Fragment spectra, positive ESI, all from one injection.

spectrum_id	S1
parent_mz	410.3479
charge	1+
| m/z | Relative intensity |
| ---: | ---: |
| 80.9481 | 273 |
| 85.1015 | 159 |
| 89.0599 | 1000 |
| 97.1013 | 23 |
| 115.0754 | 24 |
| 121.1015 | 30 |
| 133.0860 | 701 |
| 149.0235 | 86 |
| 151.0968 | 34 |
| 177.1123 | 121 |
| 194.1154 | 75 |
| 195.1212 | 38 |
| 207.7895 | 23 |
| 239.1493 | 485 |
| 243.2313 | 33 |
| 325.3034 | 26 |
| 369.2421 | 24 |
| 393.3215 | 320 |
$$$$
[M+NH4]+ of C21H44O6; a weak lead is 2-[2-[2-[2-(2-undecoxyethoxy)ethoxy]ethoxy]ethoxy]ethanol, CCCCCCCCCCCOCCOCCOCCOCCOCCO or something close to it. Likely class: Organooxygen compounds. RT = 645 s.
Annotated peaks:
- 85.1015 = C6H13+
- 239.1493 = C10H23O6+ loss of C11H25N
- 393.3215 = C21H45O6+ loss of NH3
Ranked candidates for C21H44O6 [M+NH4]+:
- 65% 2-[2-[2-[2-(2-undecoxyethoxy)ethoxy]ethoxy]ethoxy]ethanol, CCCCCCCCCCCOCCOCCOCCOCCOCCO
- 5% CC(C)CCCCCCCCOCCOCCOCCOCCOCCO
- 30% not listed

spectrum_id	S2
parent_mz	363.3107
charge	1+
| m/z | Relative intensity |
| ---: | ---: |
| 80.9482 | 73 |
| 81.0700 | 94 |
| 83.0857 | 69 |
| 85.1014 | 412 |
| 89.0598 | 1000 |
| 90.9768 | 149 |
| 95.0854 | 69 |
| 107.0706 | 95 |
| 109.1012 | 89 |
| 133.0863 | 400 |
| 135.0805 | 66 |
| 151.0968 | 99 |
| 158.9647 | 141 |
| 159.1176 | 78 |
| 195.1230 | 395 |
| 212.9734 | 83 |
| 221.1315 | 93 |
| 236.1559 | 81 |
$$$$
[M+H]+ of C20H42O5; a weak lead is 3,6,9,12-Tetraoxatetracosan-1-ol, CCCCCCCCCCCCOCCOCCOCCOCCO or something close to it. Likely class: Organooxygen compounds. RT = 644 s.
Annotated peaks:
- 81.0700 = C6H9+
- 83.0857 = C6H11+
- 85.1014 = C6H13+
- 95.0854 = C7H11+
- 107.0706 = C4H11O3+
- 109.1012 = C8H13+
- 135.0805 = C9H11O+
- 151.0968 = C6H15O4+
- 159.1176 = C12H15+
- 195.1230 = C8H19O5+ loss of C12H24
Ranked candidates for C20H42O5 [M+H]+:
- 29% 3,6,9,12-Tetraoxatetracosan-1-ol, CCCCCCCCCCCCOCCOCCOCCOCCO
- 3% 2-[2-[2-[2-(3-methylundecoxy)ethoxy]ethoxy]ethoxy]ethanol, CCCCCCCCC(C)CCOCCOCCOCCOCCO
- 68% not listed

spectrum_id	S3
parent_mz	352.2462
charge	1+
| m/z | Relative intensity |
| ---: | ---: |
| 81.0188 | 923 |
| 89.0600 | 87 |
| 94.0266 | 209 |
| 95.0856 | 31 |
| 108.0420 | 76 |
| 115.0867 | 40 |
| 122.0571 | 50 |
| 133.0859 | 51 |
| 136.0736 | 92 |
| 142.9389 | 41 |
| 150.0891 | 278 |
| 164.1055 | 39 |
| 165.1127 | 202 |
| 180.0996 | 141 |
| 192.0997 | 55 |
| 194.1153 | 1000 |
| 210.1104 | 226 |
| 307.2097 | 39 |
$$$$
C18H35NNaO4+; most likely C18H35NO4 as [M+Na]+. No structure assigned. RT = 646 s.
Annotated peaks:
- 81.0188 = CH5O4+
- 94.0266 = C3H5NNaO+
- 108.0420 = C4H7NNaO+
- 122.0571 = C5H9NNaO+
- 136.0736 = C6H11NNaO+
- 150.0891 = C7H13NNaO+
- 165.1127 = C7H17O4+ loss of C11H18NNa
- 180.0996 = C8H15NNaO2+ loss of C10H20O2
- 192.0997 = C9H15NNaO2+ loss of C9H20O2
- 194.1153 = C9H17NNaO2+ loss of C9H18O2
- 210.1104 = C9H17NNaO3+ loss of C9H18O
Ranked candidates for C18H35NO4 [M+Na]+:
- 19% CCCCCCCCC1OOC(CCCCCCCC(N)=O)O1 (in silico)
- 81% not listed

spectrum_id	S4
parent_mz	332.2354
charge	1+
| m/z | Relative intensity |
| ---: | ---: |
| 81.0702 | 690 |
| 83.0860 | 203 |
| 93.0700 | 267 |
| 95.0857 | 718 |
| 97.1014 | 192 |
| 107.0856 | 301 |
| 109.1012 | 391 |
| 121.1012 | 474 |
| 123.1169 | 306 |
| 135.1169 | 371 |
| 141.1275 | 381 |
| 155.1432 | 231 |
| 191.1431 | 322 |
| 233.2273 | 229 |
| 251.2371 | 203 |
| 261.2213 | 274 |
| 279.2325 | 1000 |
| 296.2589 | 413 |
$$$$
Mass differences fit HCl to 296.2589. Fragments with one fitting formula: 155.1432 C10H19O+, 141.1275 C9H17O+, 135.1169 C10H15+, 123.1169 C9H15+, 121.1012 C9H13+, 109.1012 C8H13+, 107.0856 C8H11+, 97.1014 C7H13+, 95.0857 C7H11+, 93.0700 C7H9+, 83.0860 C6H11+, 81.0702 C6H9+. Formula: undetermined. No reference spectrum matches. RT = 643 s

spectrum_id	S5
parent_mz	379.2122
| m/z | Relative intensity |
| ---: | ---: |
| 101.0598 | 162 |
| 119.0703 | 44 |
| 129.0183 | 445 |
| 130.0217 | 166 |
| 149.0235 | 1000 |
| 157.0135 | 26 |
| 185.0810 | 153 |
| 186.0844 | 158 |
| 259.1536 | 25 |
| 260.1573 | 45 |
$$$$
Tentative composition C21H31O6+. Another ion of the same compound would help confirm this. RT = 635 s.
Annotated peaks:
- 101.0598 = C5H9O2+
- 119.0703 = C5H11O3+
- 129.0183 = C5H5O4+
- 149.0235 = C8H5O3+
- 185.0810 = C9H13O4+ loss of C12H18O2

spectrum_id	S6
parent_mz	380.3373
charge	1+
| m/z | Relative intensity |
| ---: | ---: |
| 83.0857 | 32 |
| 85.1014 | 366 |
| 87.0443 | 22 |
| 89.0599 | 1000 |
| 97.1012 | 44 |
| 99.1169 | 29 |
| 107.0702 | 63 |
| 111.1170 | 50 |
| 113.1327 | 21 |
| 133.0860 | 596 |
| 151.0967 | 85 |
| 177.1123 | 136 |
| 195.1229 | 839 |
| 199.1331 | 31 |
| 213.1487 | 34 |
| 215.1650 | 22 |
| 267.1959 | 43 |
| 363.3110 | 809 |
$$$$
[M+NH4]+ of C20H42O5; probably 3,6,9,12-Tetraoxatetracosan-1-ol, CCCCCCCCCCCCOCCOCCOCCOCCO or a near isomer. Likely class: Organooxygen compounds. RT = 645 s.
Annotated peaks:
- 85.1014 = C6H13+
- 97.1012 = C7H13+
- 107.0702 = C4H11O3+
- 111.1170 = C8H15+
- 151.0967 = C6H15O4+
- 195.1229 = C8H19O5+ loss of C12H27N
- 363.3110 = C20H43O5+ loss of NH3
Ranked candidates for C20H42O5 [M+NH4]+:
- 83% 3,6,9,12-Tetraoxatetracosan-1-ol, CCCCCCCCCCCCOCCOCCOCCOCCO
- 6% 2-[2-[2-[2-(3-methylundecoxy)ethoxy]ethoxy]ethoxy]ethanol, CCCCCCCCC(C)CCOCCOCCOCCOCCO
- 11% not listed

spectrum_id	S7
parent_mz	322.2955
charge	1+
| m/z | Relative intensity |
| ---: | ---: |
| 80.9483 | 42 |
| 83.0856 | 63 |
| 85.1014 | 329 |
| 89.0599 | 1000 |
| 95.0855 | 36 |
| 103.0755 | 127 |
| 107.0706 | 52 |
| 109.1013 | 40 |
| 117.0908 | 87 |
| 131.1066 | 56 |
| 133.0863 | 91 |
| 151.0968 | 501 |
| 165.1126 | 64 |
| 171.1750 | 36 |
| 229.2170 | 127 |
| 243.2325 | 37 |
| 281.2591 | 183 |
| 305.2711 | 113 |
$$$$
[M+NH4]+ of C17H36O4; a weak lead is 2-[2-(2-undecoxyethoxy)ethoxy]ethanol, CCCCCCCCCCCOCCOCCOCCO or something close to it. Likely class: Organooxygen compounds. RT = 642 s.
Annotated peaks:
- 83.0856 = C6H11+
- 85.1014 = C6H13+
- 103.0755 = C5H11O2+
- 107.0706 = C4H11O3+
- 117.0908 = C6H13O2+
- 131.1066 = C7H15O2+ loss of C10H25NO2
- 151.0968 = C6H15O4+ loss of C11H25N
- 165.1126 = C7H17O4+ loss of C10H23N
- 229.2170 = C14H29O2+ loss of C3H11NO2
Ranked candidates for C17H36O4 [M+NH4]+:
- 66% 2-[2-(2-undecoxyethoxy)ethoxy]ethanol, CCCCCCCCCCCOCCOCCOCCO
- 7% 2-[2-[2-(9-methyldecoxy)ethoxy]ethoxy]ethanol, CC(C)CCCCCCCCOCCOCCOCCO
- 27% not listed

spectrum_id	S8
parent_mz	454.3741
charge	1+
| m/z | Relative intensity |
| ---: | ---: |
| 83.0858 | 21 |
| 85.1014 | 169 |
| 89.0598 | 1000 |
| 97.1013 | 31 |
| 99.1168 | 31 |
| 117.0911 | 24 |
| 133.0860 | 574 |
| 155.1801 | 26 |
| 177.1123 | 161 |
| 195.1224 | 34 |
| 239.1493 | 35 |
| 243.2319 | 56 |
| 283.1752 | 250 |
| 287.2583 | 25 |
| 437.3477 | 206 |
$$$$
[M+NH4]+ of C23H48O7; a weak lead is CCCCCCCCCCCOCCOCCOCCOCCOCCOCCO or something close to it. RT = 643 s.
Annotated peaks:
- 85.1014 = C6H13+
- 89.0598 = C4H9O2+
- 133.0860 = C6H13O3+
- 177.1123 = C8H17O4+
- 243.2319 = C15H31O2+
- 283.1752 = C12H27O7+ loss of C11H25N
- 437.3477 = C23H49O7+ loss of NH3
Ranked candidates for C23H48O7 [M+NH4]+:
- 66% CCCCCCCCCCCOCCOCCOCCOCCOCCOCCO
- 34% not listed

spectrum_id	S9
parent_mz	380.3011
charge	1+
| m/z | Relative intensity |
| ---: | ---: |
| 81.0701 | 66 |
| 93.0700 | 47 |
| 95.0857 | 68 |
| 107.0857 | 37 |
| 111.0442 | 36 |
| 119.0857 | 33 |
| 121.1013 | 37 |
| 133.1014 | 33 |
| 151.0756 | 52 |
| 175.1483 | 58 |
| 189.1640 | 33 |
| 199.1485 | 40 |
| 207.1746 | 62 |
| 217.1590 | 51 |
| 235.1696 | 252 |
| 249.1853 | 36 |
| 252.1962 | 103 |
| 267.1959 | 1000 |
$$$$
C19H42NO6+; most likely C19H38O6 as [M+NH4]+. No structure assigned. RT = 639 s.
Annotated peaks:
- 81.0701 = C6H9+
- 93.0700 = C7H9+
- 95.0857 = C7H11+
- 151.0756 = C9H11O2+
- 175.1483 = C13H19+
- 207.1746 = C14H23O+ loss of C5H19NO5
- 267.1959 = C16H27O3+ loss of C3H15NO3

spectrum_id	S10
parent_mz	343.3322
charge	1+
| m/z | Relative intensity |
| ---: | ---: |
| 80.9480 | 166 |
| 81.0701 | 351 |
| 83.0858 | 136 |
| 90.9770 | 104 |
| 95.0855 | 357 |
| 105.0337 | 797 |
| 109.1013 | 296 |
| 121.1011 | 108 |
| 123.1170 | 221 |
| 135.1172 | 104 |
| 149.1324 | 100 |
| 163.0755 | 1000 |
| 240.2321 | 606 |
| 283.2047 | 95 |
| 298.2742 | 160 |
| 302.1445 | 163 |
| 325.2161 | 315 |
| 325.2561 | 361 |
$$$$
Tentative composition C20H43N2O2+. This spectrum alone may not be enough to confirm it. RT = 637 s

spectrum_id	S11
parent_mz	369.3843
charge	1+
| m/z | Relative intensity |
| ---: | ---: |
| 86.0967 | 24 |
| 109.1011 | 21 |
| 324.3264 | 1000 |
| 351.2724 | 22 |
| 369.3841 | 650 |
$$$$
[M+H]+ of C23H48N2O; probably Stearamidopropyl dimethylamine, CCCCCCCCCCCCCCCCCC(=O)NCCCN(C)C or a near isomer. Likely class: Fatty Acyls. RT = 640 s.
Annotated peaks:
- 324.3264 = C21H42NO+ loss of C2H7N
- 369.3841 = C23H49N2O+ precursor
Ranked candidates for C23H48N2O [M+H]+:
- 81% Stearamidopropyl dimethylamine, CCCCCCCCCCCCCCCCCC(=O)NCCCN(C)C
- 19% not listed

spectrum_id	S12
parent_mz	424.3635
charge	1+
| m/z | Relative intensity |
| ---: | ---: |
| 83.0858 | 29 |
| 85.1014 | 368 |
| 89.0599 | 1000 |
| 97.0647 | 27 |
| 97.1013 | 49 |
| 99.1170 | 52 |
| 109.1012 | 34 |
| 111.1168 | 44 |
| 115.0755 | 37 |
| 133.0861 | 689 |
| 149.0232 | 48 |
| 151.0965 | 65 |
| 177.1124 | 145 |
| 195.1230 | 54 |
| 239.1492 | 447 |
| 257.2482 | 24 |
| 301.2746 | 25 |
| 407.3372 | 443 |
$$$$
[M+NH4]+ of C22H46O6; probably Laureth-5, CCCCCCCCCCCCOCCOCCOCCOCCOCCO or a near isomer. Likely class: Organooxygen compounds. RT = 642 s.
Annotated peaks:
- 85.1014 = C6H13+
- 97.1013 = C7H13+
- 99.1170 = C7H15+
- 111.1168 = C8H15+
- 151.0965 = C6H15O4+
- 195.1230 = C8H19O5+
- 239.1492 = C10H23O6+ loss of C12H27N
- 407.3372 = C22H47O6+ loss of NH3
Ranked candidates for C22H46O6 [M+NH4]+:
- 82% Laureth-5, CCCCCCCCCCCCOCCOCCOCCOCCOCCO
- 18% not listed

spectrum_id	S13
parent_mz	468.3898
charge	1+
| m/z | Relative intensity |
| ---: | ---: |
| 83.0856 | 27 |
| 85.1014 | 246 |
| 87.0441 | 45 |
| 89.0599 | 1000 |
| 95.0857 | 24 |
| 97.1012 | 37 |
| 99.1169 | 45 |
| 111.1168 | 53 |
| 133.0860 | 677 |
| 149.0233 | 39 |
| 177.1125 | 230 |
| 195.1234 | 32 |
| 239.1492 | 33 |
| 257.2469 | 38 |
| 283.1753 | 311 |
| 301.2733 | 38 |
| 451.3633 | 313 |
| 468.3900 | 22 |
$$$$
C24H54NO7+; most likely C24H50O7 as [M+NH4]+. No structure assigned. Likely class: Organooxygen compounds. RT = 643 s.
Annotated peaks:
- 85.1014 = C6H13+
- 87.0441 = C4H7O2+
- 99.1169 = C7H15+
- 111.1168 = C8H15+
- 283.1753 = C12H27O7+ loss of C12H27N
- 451.3633 = C24H51O7+ loss of NH3
- 468.3900 = C24H54NO7+ precursor
Ranked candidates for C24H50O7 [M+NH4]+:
- 38% Hexaethylene glycol monododecyl ether, CCCCCCCCCCCCOCCOCCOCCOCCOCCOCCO
- 5% CCCCCCCCCCC(C)OCCOCCOCCOCCOCCOCCO (in silico)
- 57% not listed

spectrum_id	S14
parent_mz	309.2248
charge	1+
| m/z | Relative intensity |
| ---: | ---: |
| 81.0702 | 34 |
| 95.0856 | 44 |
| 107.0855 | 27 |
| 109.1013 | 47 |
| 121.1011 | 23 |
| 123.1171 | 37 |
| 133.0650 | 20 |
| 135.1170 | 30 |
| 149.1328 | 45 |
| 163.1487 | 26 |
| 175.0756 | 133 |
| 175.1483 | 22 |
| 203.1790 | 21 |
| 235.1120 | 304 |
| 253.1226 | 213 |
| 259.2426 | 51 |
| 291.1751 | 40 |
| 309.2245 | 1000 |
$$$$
Fragments with one fitting formula: 163.1487 C12H19+, 149.1328 C11H17+, 135.1170 C10H15+, 123.1171 C9H15+, 121.1011 C9H13+, 109.1013 C8H13+, 107.0855 C8H11+, 95.0856 C7H11+, 81.0702 C6H9+. Formula: undetermined. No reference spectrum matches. RT = 645 s

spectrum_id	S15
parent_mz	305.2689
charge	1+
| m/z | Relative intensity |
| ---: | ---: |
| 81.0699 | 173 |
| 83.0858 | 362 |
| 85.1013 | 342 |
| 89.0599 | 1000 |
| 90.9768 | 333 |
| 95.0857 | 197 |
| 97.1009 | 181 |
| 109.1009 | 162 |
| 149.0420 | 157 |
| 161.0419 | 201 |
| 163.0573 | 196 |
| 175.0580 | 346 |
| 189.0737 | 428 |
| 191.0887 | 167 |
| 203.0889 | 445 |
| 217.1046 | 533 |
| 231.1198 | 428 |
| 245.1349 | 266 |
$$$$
C17H37O4+; most likely C17H36O4 as [M+H]+. No structure assigned. RT = 641 s

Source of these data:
Source given for the study: environmental samples
Acquired on: Q Exactive
Material: reef water dissolved organic matter
Setting: coral reef
Study: Moorea2021 Diel PearlJam Recharge
Keywords: Coral reefs, DOM
